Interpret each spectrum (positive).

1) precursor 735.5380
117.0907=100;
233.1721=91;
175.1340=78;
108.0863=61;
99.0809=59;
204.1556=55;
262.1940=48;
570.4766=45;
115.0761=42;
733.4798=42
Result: Small ions: 115.0761 C6H11O2+, 99.0809 C6H11O+. It comes off at 8.4 min.

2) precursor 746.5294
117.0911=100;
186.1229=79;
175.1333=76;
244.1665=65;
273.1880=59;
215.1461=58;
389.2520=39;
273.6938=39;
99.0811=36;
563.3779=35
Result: Small ions: 117.0911 C6H13O2+, 99.0811 C6H11O+. It comes off at 8.4 min.

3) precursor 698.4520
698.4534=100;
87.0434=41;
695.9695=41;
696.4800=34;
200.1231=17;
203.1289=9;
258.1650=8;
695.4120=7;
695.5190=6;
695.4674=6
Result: Small ions: 87.0434 C4H7O2+. It comes off at 8.4 min.

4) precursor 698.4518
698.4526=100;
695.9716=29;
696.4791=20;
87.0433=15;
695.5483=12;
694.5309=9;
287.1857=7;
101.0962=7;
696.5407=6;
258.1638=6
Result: Small ions: 101.0962 C6H13O+, 87.0433 C4H7O2+. It comes off at 8.5 min.

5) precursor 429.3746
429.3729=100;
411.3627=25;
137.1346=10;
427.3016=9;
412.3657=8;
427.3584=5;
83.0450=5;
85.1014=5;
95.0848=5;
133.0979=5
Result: Ion formula C29H49O2+; adduct and structure open. A better scan would help confirm this. It comes off at 8.5 min.

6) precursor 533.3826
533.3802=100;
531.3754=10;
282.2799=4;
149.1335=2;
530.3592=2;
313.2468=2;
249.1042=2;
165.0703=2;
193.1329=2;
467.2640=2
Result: No annotation. It comes off at 8.5 min.

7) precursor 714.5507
262.2531=100 <C18H32N+>;
696.5457=43;
534.4858=35 <C34H64NO3+>;
516.4785=19 <C34H62NO2+>;
263.2573=18;
697.5440=16;
535.4909=15;
280.2635=12 <C18H34NO+>;
250.2521=11 <C17H32N+>;
272.2560=8
Result: A weak lead: HexCer 34:2;O3, C40H75NO9, [M+H]+. A better scan would help confirm this. It comes off at 8.5 min.

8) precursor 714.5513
262.2532=100 <C18H32N+>;
696.5408=50 <C40H74NO8+ (loss of H2O)>;
534.4855=46 <C34H64NO3+>;
697.5412=32;
263.2572=17;
516.4808=15;
535.4890=13;
698.5503=8;
250.2534=8 <C17H32N+>;
272.2582=8 <C16H34NO2+>
Result: A weak lead: HexCer 34:2;O3, C40H75NO9, [M+H]+. It comes off at 8.5 min.

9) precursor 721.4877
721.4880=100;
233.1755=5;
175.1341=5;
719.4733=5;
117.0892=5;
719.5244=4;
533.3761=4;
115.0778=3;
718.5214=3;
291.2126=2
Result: Tentative composition C39H70NaO10+. A better scan would help confirm this. It comes off at 8.5 min.

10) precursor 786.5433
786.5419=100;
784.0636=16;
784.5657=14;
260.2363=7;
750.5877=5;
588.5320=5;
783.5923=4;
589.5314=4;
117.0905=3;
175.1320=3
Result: Tentative composition C46H77NO7P+. A better scan would help confirm this. It comes off at 8.5 min.

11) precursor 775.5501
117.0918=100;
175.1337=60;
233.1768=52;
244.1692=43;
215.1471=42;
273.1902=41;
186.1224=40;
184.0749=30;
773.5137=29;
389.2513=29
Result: Small ions: 117.0918 C6H13O2+. It comes off at 8.5 min.

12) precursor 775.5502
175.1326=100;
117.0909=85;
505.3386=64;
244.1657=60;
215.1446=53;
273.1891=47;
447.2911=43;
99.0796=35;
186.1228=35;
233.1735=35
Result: Unassigned. It comes off at 8.5 min.

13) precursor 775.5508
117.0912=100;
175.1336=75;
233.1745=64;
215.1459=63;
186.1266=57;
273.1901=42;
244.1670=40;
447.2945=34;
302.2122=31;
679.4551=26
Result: Small ions: 117.0912 C6H13O2+. It comes off at 8.5 min.

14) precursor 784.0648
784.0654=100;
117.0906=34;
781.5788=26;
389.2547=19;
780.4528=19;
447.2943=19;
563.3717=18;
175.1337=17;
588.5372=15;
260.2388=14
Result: Unknown. It comes off at 8.5 min.

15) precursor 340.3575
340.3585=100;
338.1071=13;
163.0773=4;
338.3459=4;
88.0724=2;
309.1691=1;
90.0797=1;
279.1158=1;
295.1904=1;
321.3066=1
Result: Ion formula C22H46NO+; adduct and structure open. A better scan would help confirm this. It comes off at 8.6 min.

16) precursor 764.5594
117.0921=100;
233.1736=88 <C12H25O4+>;
175.1335=63 <C9H19O3+>;
204.1545=42;
291.2184=41 <C18H29NO2+•>;
115.0765=35;
262.1922=33;
166.1301=27;
101.0970=26 <C6H13O+>;
99.0806=21 <C6H11O+>
Result: Tentative composition C44H79NO7P+. A better scan would help confirm this. It comes off at 8.6 min.

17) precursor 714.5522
262.2521=100 <C18H32N+>;
696.5422=52 <C40H74NO8+ (loss of H2O)>;
87.0441=41 <C4H7O2+>;
534.4896=33 <C34H64NO3+>;
697.5462=24;
263.2586=20;
250.2541=16 <C17H32N+>;
200.1241=16;
711.5358=13;
229.1450=12 <C15H19NO+•>
Result: Ion C40H76NO9+, likely [M+H]+ of C40H75NO9; structure open. A better scan would help confirm this. It comes off at 8.6 min.

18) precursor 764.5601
175.1332=100 <C9H19O3+>;
117.0917=78 <C6H13O2+>;
233.1767=62 <C15H23NO+•>;
108.0860=43;
204.1531=33;
115.0761=32 <C6H11O2+>;
262.1986=31;
99.0810=30 <C6H11O+>;
291.2169=27;
101.0973=25
Result: A weak lead: PC 36:4, C44H80NO8P, [M+H-H2O]+. A better scan would help confirm this. It comes off at 8.6 min.

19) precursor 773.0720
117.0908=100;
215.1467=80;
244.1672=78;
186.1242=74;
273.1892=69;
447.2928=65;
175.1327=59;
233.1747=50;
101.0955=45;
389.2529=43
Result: No confident match or formula. It comes off at 8.6 min.

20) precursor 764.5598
233.1756=100 <C12H25O4+>;
117.0913=93 <C6H13O2+>;
175.1329=86 <C9H19O3+>;
262.1961=58;
204.1538=42;
166.1283=33;
291.2174=31;
99.0797=30 <C6H11O+>;
115.0750=30 <C6H11O2+>;
108.0853=29
Result: A weak lead: PC 36:4, C44H80NO8P, [M+H-H2O]+. A better scan would help confirm this. It comes off at 8.6 min.

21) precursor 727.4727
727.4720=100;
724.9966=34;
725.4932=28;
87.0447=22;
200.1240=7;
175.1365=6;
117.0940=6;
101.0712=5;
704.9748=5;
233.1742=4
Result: Small ions: 101.0712 C4H9N2O+, 87.0447 C4H7O2+. It comes off at 8.6 min.

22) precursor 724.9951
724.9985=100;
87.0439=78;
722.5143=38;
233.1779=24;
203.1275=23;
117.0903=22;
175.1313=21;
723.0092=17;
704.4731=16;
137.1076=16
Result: Small ions: 137.1076 C8H13N2+, 87.0439 C4H7O2+. It comes off at 8.6 min.

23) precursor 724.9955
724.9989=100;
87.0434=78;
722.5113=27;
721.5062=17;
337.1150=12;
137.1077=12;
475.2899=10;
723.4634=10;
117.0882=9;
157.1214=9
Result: Small ions: 137.1077 C8H13N2+, 87.0434 C4H7O2+. It comes off at 8.6 min.

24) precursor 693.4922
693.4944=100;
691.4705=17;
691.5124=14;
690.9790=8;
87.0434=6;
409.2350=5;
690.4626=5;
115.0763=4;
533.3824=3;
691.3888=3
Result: Small ions: 87.0434 C4H7O2+. It comes off at 8.6 min.

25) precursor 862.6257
264.2690=100 <C18H34N+>;
520.5087=49 <C34H66NO2+>;
265.2733=18;
282.2799=17 <C18H36NO+>;
521.5153=14;
538.5178=14 <C34H68NO3+>;
844.6251=12;
859.5890=10;
860.5930=9;
252.2700=7
Result: A weak lead: Hex2Cer 34:1;O2, C46H87NO13, [M+H]+. It comes off at 8.6 min.

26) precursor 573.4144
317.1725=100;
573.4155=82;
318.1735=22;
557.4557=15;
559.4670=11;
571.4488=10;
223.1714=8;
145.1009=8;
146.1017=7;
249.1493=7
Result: Tentative composition C35H57O6+. A better scan would help confirm this. It comes off at 8.6 min.

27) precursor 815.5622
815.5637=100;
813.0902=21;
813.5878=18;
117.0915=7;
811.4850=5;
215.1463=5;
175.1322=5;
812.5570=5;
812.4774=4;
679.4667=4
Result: Small ions: 117.0915 C6H13O2+. It comes off at 8.7 min.

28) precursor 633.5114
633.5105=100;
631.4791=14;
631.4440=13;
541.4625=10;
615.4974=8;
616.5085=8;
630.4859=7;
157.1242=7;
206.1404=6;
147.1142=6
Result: Tentative composition C39H69O6+. A better scan would help confirm this. It comes off at 8.7 min.

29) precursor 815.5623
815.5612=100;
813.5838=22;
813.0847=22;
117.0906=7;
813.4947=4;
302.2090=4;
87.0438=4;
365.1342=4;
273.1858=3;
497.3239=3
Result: Small ions: 87.0438 C4H7O2+. It comes off at 8.7 min.

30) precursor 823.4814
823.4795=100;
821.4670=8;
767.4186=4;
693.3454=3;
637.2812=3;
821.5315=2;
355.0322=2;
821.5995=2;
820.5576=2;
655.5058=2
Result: Tentative composition C42H72NaO14+. A better scan would help confirm this. It comes off at 8.7 min.

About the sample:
Source: Homo sapiens
Mass spectrometer: maXis
Study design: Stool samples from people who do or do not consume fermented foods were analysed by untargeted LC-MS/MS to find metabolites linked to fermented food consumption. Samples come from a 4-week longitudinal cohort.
Material: feces
Data set: Danone fermentation study
Accession: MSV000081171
